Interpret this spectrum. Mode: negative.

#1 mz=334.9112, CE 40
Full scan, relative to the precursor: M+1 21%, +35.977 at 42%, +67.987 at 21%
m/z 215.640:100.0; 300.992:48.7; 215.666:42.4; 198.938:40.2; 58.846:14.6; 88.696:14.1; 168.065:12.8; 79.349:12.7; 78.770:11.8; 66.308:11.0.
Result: Reads as inorganic or metal-containing ion. This scan alone may not settle the call. Elutes at 0.6 min.

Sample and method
Species: Triticum aestivum
Acquired on: Thermo Q Exactive HF-X Orbitrap
Run details: method: negative polarity, C18; material: grain; extract: 80% methanol; strain: Zhengmai 7698; cultivar: ZM7698; chromatography: Reversed phase; Thermo Hypersil GOLD C18 (100 x 2.1mm, 1.9um)
Dataset: Comparative untargeted metabolomics analysis the wheat grains in cultivars zhengmai 7698 and zhoumai 22
